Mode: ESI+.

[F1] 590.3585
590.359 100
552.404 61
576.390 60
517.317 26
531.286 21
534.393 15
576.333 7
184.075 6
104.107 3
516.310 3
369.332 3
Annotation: Mass differences fit C3H9N to 531.286. Low-mass fragments fit 104.107 C5H14NO+. tR 203 s.

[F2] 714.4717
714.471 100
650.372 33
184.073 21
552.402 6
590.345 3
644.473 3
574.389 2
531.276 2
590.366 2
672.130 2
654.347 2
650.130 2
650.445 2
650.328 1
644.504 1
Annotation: Best ion formula, uncertain: C38H69NO9P+. tR 204 s.

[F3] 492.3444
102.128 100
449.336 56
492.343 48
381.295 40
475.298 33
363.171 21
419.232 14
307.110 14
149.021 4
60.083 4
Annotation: Mass differences fit HNCO to 449.336. Low-mass fragments fit 102.128 C6H16N+. tR 225 s.

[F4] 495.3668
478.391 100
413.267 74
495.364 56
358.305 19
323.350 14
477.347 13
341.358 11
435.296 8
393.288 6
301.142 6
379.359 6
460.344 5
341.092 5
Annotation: Best ion formula, uncertain: C29H51O6+. Another ion of the same compound would help confirm this. Some main peaks are unassigned, so the spectrum may be mixed. tR 232 s.

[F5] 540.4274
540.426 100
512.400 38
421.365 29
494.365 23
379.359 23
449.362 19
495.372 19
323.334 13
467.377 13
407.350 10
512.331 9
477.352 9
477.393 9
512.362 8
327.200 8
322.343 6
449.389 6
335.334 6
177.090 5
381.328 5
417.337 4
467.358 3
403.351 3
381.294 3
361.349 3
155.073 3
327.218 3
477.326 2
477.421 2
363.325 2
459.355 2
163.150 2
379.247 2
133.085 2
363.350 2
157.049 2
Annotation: Mass differences fit C2H7N to 495.372, C3H9NO2 to 449.362. tR 234 s.

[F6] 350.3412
338.341 100
350.342 85 C23H44NO+ (precursor)
321.314 21 C22H41O+ loss of CH3N
303.305 14 C22H39+ loss of CH5NO
Annotation: Best ion formula, uncertain: C23H44NO+. (p = 0.64). tR 270 s.

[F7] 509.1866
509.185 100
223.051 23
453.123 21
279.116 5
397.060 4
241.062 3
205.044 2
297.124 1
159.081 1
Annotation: Likely metal adduct ion. (p = 0.66). tR 287 s.

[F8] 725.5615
725.559 100 C41H78N2O6P+ (precursor)
184.073 43 C5H15NO4P+
616.174 12
625.413 9
643.292 9
707.546 4 C41H76N2O5P+ loss of H2O
608.463 3
625.325 2
625.445 2
684.238 2
642.497 2
676.247 2
Annotation: C41H78N2O6P+; most likely C41H77N2O6P as [M+H]+. No structure assigned. Likely class: Sphingolipids. (p = 0.76). tR 304 s.

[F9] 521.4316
463.376 100 C29H51O4+ loss of C2H6N2
521.427 71 C31H57N2O4+ (precursor)
59.063 66
445.373 50
417.371 38
425.344 34 C29H45O2+ loss of C2H12N2O2
354.377 33
429.246 23
429.371 22
427.355 21
403.356 17
316.996 10
417.154 9
399.356 9 C23H47N2O3+ loss of C8H10O
161.096 8 C11H13O+
125.067 6
463.450 6
88.113 6 C5H14N+
193.083 4
Annotation: Best ion formula, uncertain: C31H57N2O4+. Another ion of the same compound would help confirm this. (p = 0.58). tR 305 s.

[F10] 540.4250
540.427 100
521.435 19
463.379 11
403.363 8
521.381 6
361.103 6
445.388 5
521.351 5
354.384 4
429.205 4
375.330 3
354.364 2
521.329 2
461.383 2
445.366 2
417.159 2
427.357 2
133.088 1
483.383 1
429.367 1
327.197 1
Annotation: Best ion formula, uncertain: C31H58NO6+. This scan alone may not settle the call. tR 305 s.

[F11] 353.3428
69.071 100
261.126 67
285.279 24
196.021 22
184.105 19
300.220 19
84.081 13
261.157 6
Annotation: Mass differences fit C5H8 to 285.279. Low-mass fragments fit 84.081 C5H10N+, 69.071 C5H9+. tR 312 s.

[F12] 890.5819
613.520 100 C40H69O4+
810.588 46
890.578 20 C46H85NO13P+ (precursor)
873.550 16 C46H82O13P+ loss of NH3
804.559 10
327.290 5 C20H39O3+
Annotation: C46H85NO13P+; most likely C46H81O13P as [M+NH4]+. No structure assigned. Likely class: Glycerophospholipids. This scan alone may not settle the call. (p = 0.81). tR 337 s.

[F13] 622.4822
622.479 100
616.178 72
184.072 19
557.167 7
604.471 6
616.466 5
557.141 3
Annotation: Best ion formula, uncertain: C33H69NO7P+. tR 339 s.

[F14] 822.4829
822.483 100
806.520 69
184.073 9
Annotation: Best ion formula, uncertain: C48H69KN3O6+. Another ion of the same compound would help confirm this. tR 342 s.

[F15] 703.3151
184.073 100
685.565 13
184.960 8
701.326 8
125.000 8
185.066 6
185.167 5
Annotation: Formula candidates: C38H44FN4O8+ (score 0.81, explains 57%). The first would be C38H43FN4O8 as [M+H]+. tR 353 s.

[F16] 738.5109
725.559 100
738.521 69
666.482 45 C38H69NO6P+ loss of C3H4O2
597.490 38 C39H65O4+ loss of C2H8NO4P
542.492 33 C36H64NO2+ loss of C5H9O6P
706.587 13
184.073 9 C5H15NO4P+
Annotation: Composition C41H73NO8P+; not identified further. (p = 0.99). tR 353 s.

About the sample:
Organism: Mus musculus
Run details: material: plasma; time: 10 months; treatment: maternal Mediterranean high-fat diet, no BPA
Dataset: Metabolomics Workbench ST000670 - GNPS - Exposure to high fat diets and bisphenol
